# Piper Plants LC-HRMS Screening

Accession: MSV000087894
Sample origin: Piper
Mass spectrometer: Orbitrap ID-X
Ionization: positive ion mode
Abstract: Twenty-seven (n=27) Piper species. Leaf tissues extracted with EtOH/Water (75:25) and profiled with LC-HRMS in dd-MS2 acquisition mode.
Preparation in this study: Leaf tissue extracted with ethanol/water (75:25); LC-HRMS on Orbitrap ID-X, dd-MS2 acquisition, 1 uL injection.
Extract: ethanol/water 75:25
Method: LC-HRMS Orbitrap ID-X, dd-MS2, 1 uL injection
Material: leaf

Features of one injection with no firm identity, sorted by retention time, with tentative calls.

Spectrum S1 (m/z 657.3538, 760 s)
VS [70-100%] at m/z 152.0706 [C8H10NO2+].
M [10-30%] at m/z 98.0599 [C5H8NO+]	205.0495 [C11H9O4+]	276.1239 [C15H18NO4+]	277.1272 [C12H21O7+].
W [0-10%] at m/z 89.0595	110.0234 [C5H4NO2+]	135.0441 [C8H7O2+]	165.0549	166.0585	206.0533	207.0565	223.1440	231.0666	232.0684	278.1311	303.1435	383.2427.
Call: [M+H]+ of C39H48N2O7; best candidate, uncertain: CNC1C=CC2C(CC=CC2c2cc(C3CCC4C(O)CC(c5c(CO)c(O)c(O)c(OC)c5CC5=CN=CC5)OC4C3)ccc2O)C1. Class: Diarylheptanoids. This ion alone may not settle the call. Confidence 0.54.

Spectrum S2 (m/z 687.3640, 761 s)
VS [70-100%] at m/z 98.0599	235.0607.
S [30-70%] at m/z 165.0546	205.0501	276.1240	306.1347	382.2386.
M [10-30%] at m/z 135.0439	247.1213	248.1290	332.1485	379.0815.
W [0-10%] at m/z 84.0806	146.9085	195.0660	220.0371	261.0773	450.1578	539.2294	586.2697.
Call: Fragments with one fitting formula: 98.0599 C5H8NO+, 84.0806 C5H10N+. No confident formula. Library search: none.

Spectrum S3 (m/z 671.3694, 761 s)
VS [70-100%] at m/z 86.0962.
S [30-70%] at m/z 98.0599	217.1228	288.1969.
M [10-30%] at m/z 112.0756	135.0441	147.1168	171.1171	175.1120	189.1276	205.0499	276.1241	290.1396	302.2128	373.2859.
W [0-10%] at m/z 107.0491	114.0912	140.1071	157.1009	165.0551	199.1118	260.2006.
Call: Fragments with one fitting formula: 171.1171 C13H15+, 157.1009 C12H13+, 147.1168 C11H15+, 140.1071 C8H14NO+, 114.0912 C6H12NO+, 112.0756 C6H10NO+, 107.0491 C7H7O+, 98.0599 C5H8NO+, 86.0962 C5H12N+. Possible markers: 86.0962 (leucine or isoleucine immonium). No confident formula. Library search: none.

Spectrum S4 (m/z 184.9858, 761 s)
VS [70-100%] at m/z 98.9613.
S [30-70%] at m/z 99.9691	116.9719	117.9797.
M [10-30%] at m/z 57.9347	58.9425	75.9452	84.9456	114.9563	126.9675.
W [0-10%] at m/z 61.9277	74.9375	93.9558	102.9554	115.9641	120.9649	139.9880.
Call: Reads as inorganic or metal-containing ion. Confidence 0.80.

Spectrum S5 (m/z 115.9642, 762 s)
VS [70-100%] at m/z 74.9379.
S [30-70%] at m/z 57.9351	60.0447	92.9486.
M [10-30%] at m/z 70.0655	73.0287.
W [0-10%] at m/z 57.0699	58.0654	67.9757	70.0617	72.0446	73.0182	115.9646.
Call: Probably not a sample metabolite as such: nickel adduct ion, NiC2H4NO+. Confidence 0.86.

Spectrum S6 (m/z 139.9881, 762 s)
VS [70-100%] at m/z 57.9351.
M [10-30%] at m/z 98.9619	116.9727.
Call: Reads as inorganic or metal-containing ion. Confidence 0.80.

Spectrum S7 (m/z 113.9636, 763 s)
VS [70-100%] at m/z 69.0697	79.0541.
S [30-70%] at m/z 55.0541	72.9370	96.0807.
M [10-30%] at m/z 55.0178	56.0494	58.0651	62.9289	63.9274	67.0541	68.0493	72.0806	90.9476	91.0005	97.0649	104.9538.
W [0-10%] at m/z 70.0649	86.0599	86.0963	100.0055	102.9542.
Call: No confident formula. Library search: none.

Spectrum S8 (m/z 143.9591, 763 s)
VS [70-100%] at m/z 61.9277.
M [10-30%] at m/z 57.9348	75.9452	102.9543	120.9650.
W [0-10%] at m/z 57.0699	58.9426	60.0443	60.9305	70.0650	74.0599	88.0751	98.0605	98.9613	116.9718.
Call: Reads as inorganic or metal-containing ion. Confidence 0.80.

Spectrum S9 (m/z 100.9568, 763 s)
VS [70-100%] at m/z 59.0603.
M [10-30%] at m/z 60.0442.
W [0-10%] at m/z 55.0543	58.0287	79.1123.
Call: No confident formula. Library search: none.

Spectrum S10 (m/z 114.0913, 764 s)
VS [70-100%] at m/z 79.0546 [C6H7+ loss of H2O + NH3]	114.0921 [C6H12NO+ (precursor)].
S [30-70%] at m/z 55.0545 [C4H7+ loss of C2H5NO]	69.0702 [C5H9+ loss of CH3NO]	72.9374	96.0813 [C6H10N+ loss of H2O].
M [10-30%] at m/z 55.0181 [C3H3O+ loss of C3H9N]	58.0654 [C3H8N+ loss of C3H4O]	63.9277	67.0545 [C5H7+ loss of CH5NO]	68.0498 [C4H6N+ loss of C2H6O]	90.9481	91.0011	104.9543.
W [0-10%] at m/z 56.0499 [C3H6N+ loss of C3H6O]	71.0494 [C4H7O+ loss of C2H5N]	72.0812 [C4H10N+ loss of C2H2O]	86.0604 [C4H8NO+ loss of C2H4]	86.0967 [C5H12N+ loss of CO]	95.0497	97.0652 [C6H9O+ loss of NH3]	100.0067.
Call: Ion C6H12NO+, likely [M+H]+ of C6H11NO; structure open. Confidence 0.79.
Candidates, with the chance of each: 12% Caprolactam, OC1=NCCCCC1 as [M+H]+ | 4% Aminocaproic acid, NCCCCCC(=O)O as [M+H-H2O]+ | 4% Leucine, CC(C)CC(N)C(=O)O as [M+H-H2O]+ | 3% 3-iminohexan-2-one, CCCC(=N)C(C)=O as [M+H]+ | 77% not listed

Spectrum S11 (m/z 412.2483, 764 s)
VS [70-100%] at m/z 165.0548 [C9H9O3+]	231.1021 [C14H15O3+]	232.1055.
S [30-70%] at m/z 72.0807 [C4H10N+]	98.0600 [C5H8NO+]	166.0582.
M [10-30%] at m/z 70.0651 [C4H8N+]	99.0633	121.1010 [C9H13+]	126.0913 [C7H12NO+]	173.0966 [C12H13O+]	201.0908 [C13H13O2+]	202.0946	205.0499 [C11H9O4+]	206.0533	261.2044	277.1269.
W [0-10%] at m/z 93.0698 [C7H9+]	174.0997	179.0703 [C10H11O3+]	274.1527	276.1239 [C15H18NO4+].
Call: Ion C25H34NO4+, likely [M+H]+ of C25H33NO4; structure open. A better scan would help confirm this. Confidence 0.86.

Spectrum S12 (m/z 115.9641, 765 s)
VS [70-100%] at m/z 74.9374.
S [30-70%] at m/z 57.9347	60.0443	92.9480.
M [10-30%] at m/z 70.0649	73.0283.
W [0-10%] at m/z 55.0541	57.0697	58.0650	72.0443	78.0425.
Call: Probably not a sample metabolite as such: nickel adduct ion, NiC2H4NO+. Confidence 0.86.

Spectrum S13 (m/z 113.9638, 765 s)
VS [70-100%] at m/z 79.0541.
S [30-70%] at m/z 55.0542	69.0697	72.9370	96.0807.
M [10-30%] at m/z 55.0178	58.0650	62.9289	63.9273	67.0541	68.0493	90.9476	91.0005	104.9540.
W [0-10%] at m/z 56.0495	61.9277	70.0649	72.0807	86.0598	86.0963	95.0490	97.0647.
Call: No confident formula. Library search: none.

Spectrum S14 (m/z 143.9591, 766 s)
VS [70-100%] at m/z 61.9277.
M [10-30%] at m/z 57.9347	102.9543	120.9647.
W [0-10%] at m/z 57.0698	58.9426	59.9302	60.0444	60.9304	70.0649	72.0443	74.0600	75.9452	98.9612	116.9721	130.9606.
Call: Reads as inorganic or metal-containing ion. Confidence 0.80.

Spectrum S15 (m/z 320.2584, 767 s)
VS [70-100%] at m/z 72.0806 [C4H10N+].
S [30-70%] at m/z 71.0854 [C5H11+]	81.0698 [C6H9+].
M [10-30%] at m/z 67.0541 [C5H7+]	72.0886	73.0840	82.0731	98.0600 [C5H8NO+]	107.0491 [C7H7O+]	108.0525	109.0647 [C7H9O+]	123.1168 [C9H15+]	181.1420.
W [0-10%] at m/z 68.0575	70.0650 [C4H8N+]	91.0541 [C7H7+]	99.0634	110.0681	124.1203	133.0649 [C9H9O+]	134.0683	180.1387 [C11H18NO+].
Call: Tentatively the lipid FA 16:3;O amide of pyrrolidine (C20H33NO2, [M+H]+). Confidence 0.52.

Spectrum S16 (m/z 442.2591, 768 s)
VS [70-100%] at m/z 126.0914 [C7H12NO+].
M [10-30%] at m/z 72.0808 [C4H10N+]	98.0601 [C5H8NO+]	195.0654 [C10H11O4+]	235.0605 [C12H11O5+].
W [0-10%] at m/z 70.0652 [C4H8N+]	74.0964 [C4H12N+]	93.0699 [C7H9+]	121.1013	135.1170	161.1325 [C12H17+]	180.0423	209.0811 [C11H13O4+]	220.0372	233.0815	260.2014	303.1593	306.1335 [C16H20NO5+]	343.1900.
Call: Ion C26H36NO5+, likely [M+H]+ of C26H35NO5; structure open. Confidence 0.81.

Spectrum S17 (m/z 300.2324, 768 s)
VS [70-100%] at m/z 72.0806 [C4H10N+].
S [30-70%] at m/z 70.0650 [C4H8N+]	98.0599 [C5H8NO+].
M [10-30%] at m/z 67.0541 [C5H7+]	79.0542 [C6H7+]	91.0541 [C7H7+]	93.0697 [C7H9+]	105.0697 [C8H9+]	117.0699 [C9H9+]	119.0854 [C9H11+]	131.0856 [C10H11+]	135.0440	145.1013 [C11H13+]	187.1483 [C14H19+].
W [0-10%] at m/z 81.0696 [C6H9+]	95.0853 [C7H11+]	107.0856	126.0910 [C7H12NO+]	133.1007	140.1070 [C8H14NO+]	159.1165	187.0762.
Call: Ion C20H30NO+, likely [M+H]+ of C20H29NO; structure open. Confidence 0.82.

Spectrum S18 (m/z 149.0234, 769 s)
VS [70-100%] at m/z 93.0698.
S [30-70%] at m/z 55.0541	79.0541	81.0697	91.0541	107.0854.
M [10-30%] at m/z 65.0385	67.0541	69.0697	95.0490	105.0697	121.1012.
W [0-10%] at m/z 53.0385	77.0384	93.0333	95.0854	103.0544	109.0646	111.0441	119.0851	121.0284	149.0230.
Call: Ion formula probably C8H5O3+. Much of the strong signal is not assigned to this ion.

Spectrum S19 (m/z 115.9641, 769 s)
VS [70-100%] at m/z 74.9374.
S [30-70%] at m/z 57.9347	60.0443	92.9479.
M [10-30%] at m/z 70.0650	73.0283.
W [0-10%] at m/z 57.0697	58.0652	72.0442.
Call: Probably not a sample metabolite as such: nickel adduct ion, NiC2H4NO+. Confidence 0.86.

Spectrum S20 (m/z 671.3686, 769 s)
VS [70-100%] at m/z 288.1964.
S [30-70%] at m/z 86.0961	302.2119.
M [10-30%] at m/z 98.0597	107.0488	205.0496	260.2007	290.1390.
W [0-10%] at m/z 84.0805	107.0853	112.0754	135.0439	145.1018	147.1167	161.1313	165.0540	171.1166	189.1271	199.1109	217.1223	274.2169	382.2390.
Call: Fragments with one fitting formula: 171.1166 C13H15+, 147.1167 C11H15+, 112.0754 C6H10NO+, 107.0853 C8H11+, 107.0488 C7H7O+, 98.0597 C5H8NO+, 86.0961 C5H12N+. Possible markers: 86.0961 (leucine or isoleucine immonium). No confident formula. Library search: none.

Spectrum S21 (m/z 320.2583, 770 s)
VS [70-100%] at m/z 72.0806 [C4H10N+].
S [30-70%] at m/z 71.0853 [C5H11+]	81.0697 [C6H9+].
M [10-30%] at m/z 67.0541 [C5H7+]	70.0650 [C4H8N+]	98.0598 [C5H8NO+]	107.0490 [C7H7O+]	109.0646 [C7H9O+]	123.1168 [C9H15+]	180.1384 [C11H18NO+].
W [0-10%] at m/z 69.0693	91.0542 [C7H7+]	95.0490 [C6H7O+]	95.0853 [C7H11+]	105.0696 [C8H9+]	119.0490 [C8H7O+]	133.0647 [C9H9O+]	133.1017 [C10H13+]	136.1102	141.1275 [C9H17O+]	147.0806	303.9222.
Call: Tentatively the lipid FA 16:3;O amide of pyrrolidine (C20H33NO2, [M+H]+). Confidence 0.54.

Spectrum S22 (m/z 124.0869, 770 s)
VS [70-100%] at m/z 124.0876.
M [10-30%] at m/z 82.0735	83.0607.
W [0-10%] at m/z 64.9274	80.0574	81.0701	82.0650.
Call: Fragments with one fitting formula: 83.0607 C4H7N2+, 82.0650 C5H8N+, 81.0701 C6H9+. No confident formula. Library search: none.
